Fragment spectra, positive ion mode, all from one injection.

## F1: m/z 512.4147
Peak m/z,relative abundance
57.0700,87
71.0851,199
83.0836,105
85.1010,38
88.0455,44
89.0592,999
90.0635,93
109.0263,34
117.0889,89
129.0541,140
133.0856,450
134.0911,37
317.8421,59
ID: Likely Dodecylheptaglycol, CCCCCCCCCCCCOCCOCCOCCOCCOCCOCCOCCO or a close isomer (C26H54O8, [M+NH4]+). Retention time: 5.2 min.
Ranked candidates for C26H54O8 [M+NH4]+: Dodecylheptaglycol, CCCCCCCCCCCCOCCOCCOCCOCCOCCOCCOCCO: 71%; not listed: 29%
Fragment ions: 57.0700 C4H9+; 71.0851 C5H11+; 89.0592 C4H9O2+; 129.0541 C6H9O3+; 133.0856 C6H13O3+

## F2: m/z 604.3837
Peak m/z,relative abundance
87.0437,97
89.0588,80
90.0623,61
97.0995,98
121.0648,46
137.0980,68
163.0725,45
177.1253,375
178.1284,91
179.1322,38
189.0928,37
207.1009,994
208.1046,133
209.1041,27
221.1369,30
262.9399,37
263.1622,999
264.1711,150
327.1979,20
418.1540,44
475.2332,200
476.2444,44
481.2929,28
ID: Best ion formula, uncertain: C34H54NO8+. A better scan would help confirm this. Retention time: 5.2 min.

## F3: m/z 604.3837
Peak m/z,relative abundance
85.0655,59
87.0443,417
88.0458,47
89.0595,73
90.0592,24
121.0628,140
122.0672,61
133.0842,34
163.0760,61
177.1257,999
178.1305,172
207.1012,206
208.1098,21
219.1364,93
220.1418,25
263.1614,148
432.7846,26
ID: Best ion formula, uncertain: C34H54NO8+. A better scan would help confirm this. Retention time: 5.2 min.

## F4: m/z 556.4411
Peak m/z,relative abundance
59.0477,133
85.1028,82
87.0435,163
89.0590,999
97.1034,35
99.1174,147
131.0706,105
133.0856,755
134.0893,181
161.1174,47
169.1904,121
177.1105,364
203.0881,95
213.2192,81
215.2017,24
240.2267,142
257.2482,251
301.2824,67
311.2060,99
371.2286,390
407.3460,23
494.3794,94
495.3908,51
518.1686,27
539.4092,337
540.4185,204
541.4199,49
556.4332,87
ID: C28H62NO9+; most likely C28H58O9 as [M+NH4]+. No structure assigned. Retention time: 5.2 min.
Ranked candidates for C28H58O9 [M+NH4]+: Octaethylene glycol monododecyl ether, CCCCCCCCCCCCOCCOCCOCCOCCOCCOCCOCCOCCO: 50%; not listed: 50%
Fragment ions: 87.0435 C4H7O2+; 89.0590 C4H9O2+; 99.1174 C7H15+; 131.0706 C6H11O3+; 133.0856 C6H13O3+; 161.1174 C8H17O3+; 257.2482 C16H33O2+; 311.2060 C14H31O7+; 371.2286 C16H35O9+; 495.3908 C26H55O8+ (C2H7NO lost)

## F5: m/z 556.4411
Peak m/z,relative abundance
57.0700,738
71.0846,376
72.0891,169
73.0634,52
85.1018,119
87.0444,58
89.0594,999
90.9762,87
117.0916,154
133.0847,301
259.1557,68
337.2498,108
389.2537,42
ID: Likely Octaethylene glycol monododecyl ether, CCCCCCCCCCCCOCCOCCOCCOCCOCCOCCOCCOCCO or a close isomer (C28H58O9, [M+NH4]+). Retention time: 5.2 min.
Ranked candidates for C28H58O9 [M+NH4]+: Octaethylene glycol monododecyl ether, CCCCCCCCCCCCOCCOCCOCCOCCOCCOCCOCCOCCO: 73%; not listed: 27%
Fragment ions: 57.0700 C4H9+; 71.0846 C5H11+; 85.1018 C6H13+; 87.0444 C4H7O2+; 89.0594 C4H9O2+; 117.0916 C6H13O2+

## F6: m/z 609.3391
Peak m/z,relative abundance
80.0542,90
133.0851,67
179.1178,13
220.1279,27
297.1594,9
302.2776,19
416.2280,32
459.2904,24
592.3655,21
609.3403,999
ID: Best ion formula, uncertain: C34H50NaO8+. A better scan would help confirm this. Retention time: 5.2 min.

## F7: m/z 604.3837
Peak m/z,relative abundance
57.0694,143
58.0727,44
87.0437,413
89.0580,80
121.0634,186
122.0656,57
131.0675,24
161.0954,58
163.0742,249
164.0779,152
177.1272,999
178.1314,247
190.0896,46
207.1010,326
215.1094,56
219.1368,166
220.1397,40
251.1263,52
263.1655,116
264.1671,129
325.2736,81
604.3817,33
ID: [M+NH4]+ of C34H50O8, probably Cc1cc(CCC(=O)OCCOCCOCCOC(=O)CCc2cc(C)c(O)c(C(C)(C)C)c2)cc(C(C)(C)C)c1O. Retention time: 5.2 min.
Ranked candidates for C34H50O8 [M+NH4]+: Cc1cc(CCC(=O)OCCOCCOCCOC(=O)CCc2cc(C)c(O)c(C(C)(C)C)c2)cc(C(C)(C)C)c1O: 82%; not listed: 18%
Fragment ions: 57.0694 C4H9+; 87.0437 C4H7O2+; 161.0954 C11H13O+; 177.1272 C12H17O+; 207.1010 C12H15O3+; 219.1368 C14H19O2+; 251.1263 C14H19O4+; 263.1655 C16H23O3+; 325.2736 C20H37O3+; 604.3817 C34H54NO8+ (precursor)

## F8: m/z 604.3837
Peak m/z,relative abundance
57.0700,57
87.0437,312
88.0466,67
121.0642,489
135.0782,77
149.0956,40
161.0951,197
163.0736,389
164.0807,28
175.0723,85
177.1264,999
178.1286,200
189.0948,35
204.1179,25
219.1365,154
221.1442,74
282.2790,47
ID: Tentatively Cc1cc(CCC(=O)OCCOCCOCCOC(=O)CCc2cc(C)c(O)c(C(C)(C)C)c2)cc(C(C)(C)C)c1O (C34H50O8, [M+NH4]+). Likely class: Benzene and substituted derivatives. A better scan would help confirm this. Retention time: 5.3 min.
Ranked candidates for C34H50O8 [M+NH4]+: Cc1cc(CCC(=O)OCCOCCOCCOC(=O)CCc2cc(C)c(O)c(C(C)(C)C)c2)cc(C(C)(C)C)c1O: 65%; Cc1cc(O)c(C(C)(C)C)cc1CCC(=O)OCCOCCOCCOC(=O)CCc1cc(C(C)(C)C)c(O)cc1C: 3%; CCCCc1cc(CCC(=O)OCCOCCOCCOC(=O)CCc2cc(C)c(O)c(CCCC)c2)cc(C)c1O: 3%; not listed: 29%
Fragment ions: 57.0700 C4H9+; 87.0437 C4H7O2+; 121.0642 C8H9O+; 161.0951 C11H13O+; 177.1264 C12H17O+; 282.2790 C18H36NO+

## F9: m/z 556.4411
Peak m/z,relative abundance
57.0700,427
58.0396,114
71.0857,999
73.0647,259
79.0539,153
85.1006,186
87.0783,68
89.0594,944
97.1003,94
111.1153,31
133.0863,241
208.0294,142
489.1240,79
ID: Likely Octaethylene glycol monododecyl ether, CCCCCCCCCCCCOCCOCCOCCOCCOCCOCCOCCOCCO or a close isomer (C28H58O9, [M+NH4]+). Likely class: Organooxygen compounds. Retention time: 5.3 min.
Ranked candidates for C28H58O9 [M+NH4]+: Octaethylene glycol monododecyl ether, CCCCCCCCCCCCOCCOCCOCCOCCOCCOCCOCCOCCO: 72%; not listed: 28%
Fragment ions: 57.0700 C4H9+; 71.0857 C5H11+; 73.0647 C4H9O+; 79.0539 C6H7+; 85.1006 C6H13+; 89.0594 C4H9O2+; 97.1003 C7H13+; 133.0863 C6H13O3+

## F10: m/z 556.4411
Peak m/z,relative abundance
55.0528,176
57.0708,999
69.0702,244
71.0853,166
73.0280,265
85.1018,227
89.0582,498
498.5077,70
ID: Tentatively Octaethylene glycol monododecyl ether, CCCCCCCCCCCCOCCOCCOCCOCCOCCOCCOCCOCCO or a related isomer (C28H58O9, [M+NH4]+). A better scan would help confirm this. Retention time: 5.3 min.
Ranked candidates for C28H58O9 [M+NH4]+: Octaethylene glycol monododecyl ether, CCCCCCCCCCCCOCCOCCOCCOCCOCCOCCOCCOCCO: 60%; CC(C)CC(C)CC(CC(C)C)OCCOCCOCCOCCOCCOCCOCCOCCO: 3%; not listed: 37%
Fragment ions: 57.0708 C4H9+; 69.0702 C5H9+; 71.0853 C5H11+; 73.0280 C3H5O2+; 85.1018 C6H13+

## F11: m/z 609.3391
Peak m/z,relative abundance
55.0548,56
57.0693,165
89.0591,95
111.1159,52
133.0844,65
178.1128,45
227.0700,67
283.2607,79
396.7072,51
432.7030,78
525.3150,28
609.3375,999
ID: Best ion formula, uncertain: C34H50NaO8+. A better scan would help confirm this. Retention time: 5.3 min.
Fragment ions: 55.0548 C4H7+; 57.0693 C4H9+; 111.1159 C8H15+; 227.0700 C14H11O3+; 609.3375 C34H50NaO8+ (precursor)

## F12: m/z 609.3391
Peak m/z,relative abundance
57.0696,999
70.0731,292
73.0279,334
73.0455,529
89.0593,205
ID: Best ion formula, uncertain: C34H50NaO8+. A better scan would help confirm this. Retention time: 5.3 min.
Fragment ions: 57.0696 C4H9+; 73.0279 C3H5O2+

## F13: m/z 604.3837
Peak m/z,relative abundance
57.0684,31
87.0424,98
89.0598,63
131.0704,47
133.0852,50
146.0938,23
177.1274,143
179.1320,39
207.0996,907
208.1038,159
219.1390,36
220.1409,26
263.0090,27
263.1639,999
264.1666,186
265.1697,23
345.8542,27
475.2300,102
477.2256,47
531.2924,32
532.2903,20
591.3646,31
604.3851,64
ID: Best ion formula, uncertain: C34H54NO8+. A better scan would help confirm this. Retention time: 5.3 min.

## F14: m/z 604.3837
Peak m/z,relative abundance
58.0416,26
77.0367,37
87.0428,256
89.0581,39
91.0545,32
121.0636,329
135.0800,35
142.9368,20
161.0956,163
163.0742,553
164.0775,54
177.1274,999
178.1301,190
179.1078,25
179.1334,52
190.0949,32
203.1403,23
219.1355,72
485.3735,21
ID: The ion is C34H54NO8+. A better scan would help confirm this. Retention time: 5.3 min.

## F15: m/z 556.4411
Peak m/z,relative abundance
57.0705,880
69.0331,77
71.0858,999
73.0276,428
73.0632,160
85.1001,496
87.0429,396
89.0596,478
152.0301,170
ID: Likely Octaethylene glycol monododecyl ether, CCCCCCCCCCCCOCCOCCOCCOCCOCCOCCOCCOCCO or a close isomer (C28H58O9, [M+NH4]+). Likely class: Organooxygen compounds. Retention time: 5.3 min.
Ranked candidates for C28H58O9 [M+NH4]+: Octaethylene glycol monododecyl ether, CCCCCCCCCCCCOCCOCCOCCOCCOCCOCCOCCOCCO: 71%; CCCCCCCCCCOCCOCCOCCOCCOCCOCCOCCOCCOCC: 3%; not listed: 26%
Fragment ions: 57.0705 C4H9+; 69.0331 C4H5O+; 71.0858 C5H11+; 73.0276 C3H5O2+; 89.0596 C4H9O2+

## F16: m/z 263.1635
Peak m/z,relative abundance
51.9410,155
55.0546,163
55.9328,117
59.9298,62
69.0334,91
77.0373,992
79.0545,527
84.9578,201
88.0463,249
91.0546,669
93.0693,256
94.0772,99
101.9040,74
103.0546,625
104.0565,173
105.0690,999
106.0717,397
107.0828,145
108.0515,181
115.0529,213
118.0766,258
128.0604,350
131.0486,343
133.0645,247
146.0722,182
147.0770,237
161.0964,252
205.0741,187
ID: C16H23O3+; most likely C16H22O3 as [M+H]+. No structure assigned. A better scan would help confirm this. Retention time: 5.3 min.
Fragment ions: 55.0546 C4H7+; 69.0334 C4H5O+; 79.0545 C6H7+; 91.0546 C7H7+; 93.0693 C7H9+; 103.0546 C8H7+; 105.0690 C8H9+; 118.0766 C9H10+•; 131.0486 C9H7O+; 133.0645 C9H9O+; 146.0722 C10H10O+•; 161.0964 C11H13O+

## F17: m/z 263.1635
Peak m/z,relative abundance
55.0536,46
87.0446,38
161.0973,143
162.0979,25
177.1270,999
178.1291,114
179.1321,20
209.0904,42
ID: The ion is C16H23O3+. A better scan would help confirm this. Retention time: 5.3 min.
Fragment ions: 55.0536 C4H7+; 177.1270 C12H17O+ (C4H6O2 lost)

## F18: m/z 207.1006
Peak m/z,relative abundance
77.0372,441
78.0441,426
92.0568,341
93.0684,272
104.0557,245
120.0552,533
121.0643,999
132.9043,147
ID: Best ion formula, uncertain: C12H15O3+. A better scan would help confirm this. Retention time: 5.4 min.

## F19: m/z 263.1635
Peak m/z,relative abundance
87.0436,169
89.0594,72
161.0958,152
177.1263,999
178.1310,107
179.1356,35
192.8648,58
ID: The ion is C16H23O3+. A better scan would help confirm this. Retention time: 5.4 min.
Fragment ions: 87.0436 C4H7O2+; 161.0958 C11H13O+; 177.1263 C12H17O+ (C4H6O2 lost)

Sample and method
Organism or sample type: Tunicata
Mass spectrometer: 6545 Q-TOF LC/MS
Preparation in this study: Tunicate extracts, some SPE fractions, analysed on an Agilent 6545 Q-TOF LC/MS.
Method: Agilent 6545 Q-TOF LC/MS
Material: tunicate
Title: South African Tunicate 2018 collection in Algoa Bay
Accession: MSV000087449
